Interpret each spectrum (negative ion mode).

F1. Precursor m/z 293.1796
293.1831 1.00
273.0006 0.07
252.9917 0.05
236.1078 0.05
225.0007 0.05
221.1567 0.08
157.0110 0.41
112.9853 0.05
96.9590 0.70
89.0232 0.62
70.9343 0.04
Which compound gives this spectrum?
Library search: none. Formula candidates: C14H29O4S-, score 0.66. The first would be C14H30O4S as [M-H]-. Assuming C14H29O4S-: main product ions: 221.1567 C11H25O2S-, 96.9590 HO4S-, 89.0232 C3H5O3-. The spectrum may be mixed. RT = 10.6 min CE 40.

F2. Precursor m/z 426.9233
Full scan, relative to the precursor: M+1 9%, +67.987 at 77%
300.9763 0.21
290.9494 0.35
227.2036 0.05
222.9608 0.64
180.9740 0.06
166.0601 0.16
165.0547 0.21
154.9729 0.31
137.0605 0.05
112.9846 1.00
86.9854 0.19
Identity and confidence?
Reads as inorganic or metal-containing ion. Estimated probability 0.80. RT = 10.7 min CE 40.

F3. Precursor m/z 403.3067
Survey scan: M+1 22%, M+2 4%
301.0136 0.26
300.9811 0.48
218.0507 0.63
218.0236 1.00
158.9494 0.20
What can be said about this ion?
Best ion formula, uncertain: C22H43O6-. Some main peaks are unassigned, so the spectrum may be mixed. RT = 10.7 min CE 40.

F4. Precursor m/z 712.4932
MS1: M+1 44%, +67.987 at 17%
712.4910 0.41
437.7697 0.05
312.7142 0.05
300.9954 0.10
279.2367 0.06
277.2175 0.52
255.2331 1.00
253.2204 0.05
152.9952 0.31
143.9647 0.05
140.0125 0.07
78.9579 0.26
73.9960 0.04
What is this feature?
Likely formula C39H72NO8P ([M-H]-, ion C39H71NO8P-). RT = 10.6 min CE 40.

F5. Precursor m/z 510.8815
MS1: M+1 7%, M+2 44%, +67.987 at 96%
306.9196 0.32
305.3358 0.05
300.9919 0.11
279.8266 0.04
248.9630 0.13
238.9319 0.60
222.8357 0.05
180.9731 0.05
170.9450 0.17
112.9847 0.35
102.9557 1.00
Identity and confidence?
Reads as inorganic or metal-containing ion. Estimated probability 0.80. RT = 10.7 min CE 40.

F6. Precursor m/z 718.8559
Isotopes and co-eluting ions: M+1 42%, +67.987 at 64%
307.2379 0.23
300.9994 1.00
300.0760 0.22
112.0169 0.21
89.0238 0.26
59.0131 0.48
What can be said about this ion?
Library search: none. No formula scored well. RT = 10.6 min CE 40.

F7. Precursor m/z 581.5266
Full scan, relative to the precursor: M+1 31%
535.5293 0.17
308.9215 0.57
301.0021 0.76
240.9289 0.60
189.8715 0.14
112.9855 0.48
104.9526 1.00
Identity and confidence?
Reads as inorganic or metal-containing ion. Estimated probability 0.80. RT = 10.7 min CE 40.

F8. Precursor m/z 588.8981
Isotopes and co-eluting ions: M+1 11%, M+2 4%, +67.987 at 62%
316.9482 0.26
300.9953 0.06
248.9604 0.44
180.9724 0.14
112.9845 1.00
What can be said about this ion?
Reads as inorganic or metal-containing ion. Estimated probability 0.80. RT = 10.6 min CE 40.

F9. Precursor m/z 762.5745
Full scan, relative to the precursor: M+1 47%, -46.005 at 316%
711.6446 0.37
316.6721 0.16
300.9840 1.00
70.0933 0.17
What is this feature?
Best ion formula, uncertain: C41H80NO11-. RT = 10.7 min CE 40.

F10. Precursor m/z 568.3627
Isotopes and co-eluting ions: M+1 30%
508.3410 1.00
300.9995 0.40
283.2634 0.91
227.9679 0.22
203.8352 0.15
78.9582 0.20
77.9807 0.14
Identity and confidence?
The ion is C27H55NO9P-. RT = 10.7 min CE 40.

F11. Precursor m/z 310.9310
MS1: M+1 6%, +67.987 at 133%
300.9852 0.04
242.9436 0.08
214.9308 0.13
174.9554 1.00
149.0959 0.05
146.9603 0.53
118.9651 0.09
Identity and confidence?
Reads as inorganic or metal-containing ion. Estimated probability 0.80. RT = 10.7 min CE 40.

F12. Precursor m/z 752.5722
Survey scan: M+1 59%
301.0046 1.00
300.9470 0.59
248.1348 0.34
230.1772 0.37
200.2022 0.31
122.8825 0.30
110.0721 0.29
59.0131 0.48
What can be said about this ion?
Best ion formula, uncertain: C43H78NO9-. A better scan would help confirm this. RT = 10.6 min CE 40.

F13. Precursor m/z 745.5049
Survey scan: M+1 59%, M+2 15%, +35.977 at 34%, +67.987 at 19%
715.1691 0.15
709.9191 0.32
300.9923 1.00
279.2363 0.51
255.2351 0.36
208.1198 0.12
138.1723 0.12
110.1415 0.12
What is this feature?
The ion is C40H74O10P-. A better scan would help confirm this. RT = 10.7 min CE 40.

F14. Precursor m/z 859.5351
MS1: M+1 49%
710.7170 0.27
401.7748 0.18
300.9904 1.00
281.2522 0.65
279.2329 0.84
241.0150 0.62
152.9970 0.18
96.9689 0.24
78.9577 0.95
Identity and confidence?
The ion is C45H80O13P-. RT = 10.7 min CE 40.

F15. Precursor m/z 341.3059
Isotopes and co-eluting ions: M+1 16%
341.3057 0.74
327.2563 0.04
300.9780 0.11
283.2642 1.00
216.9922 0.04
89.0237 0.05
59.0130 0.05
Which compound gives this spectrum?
The ion is C21H41O3-. RT = 10.7 min CE 40.

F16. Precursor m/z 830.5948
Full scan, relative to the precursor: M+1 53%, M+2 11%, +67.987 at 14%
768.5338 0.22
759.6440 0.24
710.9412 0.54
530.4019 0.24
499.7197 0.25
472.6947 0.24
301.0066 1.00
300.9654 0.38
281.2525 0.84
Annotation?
Best ion formula, uncertain: C45H85NO10P-. A better scan would help confirm this. Some main peaks are unassigned, so the spectrum may be mixed. RT = 10.6 min CE 40.

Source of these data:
Organism: Triticum aestivum
Mass spectrometer: Thermo Q Exactive HF-X Orbitrap
Preparation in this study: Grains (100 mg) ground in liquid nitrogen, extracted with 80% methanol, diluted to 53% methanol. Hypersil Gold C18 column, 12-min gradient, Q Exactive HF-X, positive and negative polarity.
Method: negative polarity, C18
Extract: 80% methanol
Strain: Zhengmai 7698
Material: grain
Run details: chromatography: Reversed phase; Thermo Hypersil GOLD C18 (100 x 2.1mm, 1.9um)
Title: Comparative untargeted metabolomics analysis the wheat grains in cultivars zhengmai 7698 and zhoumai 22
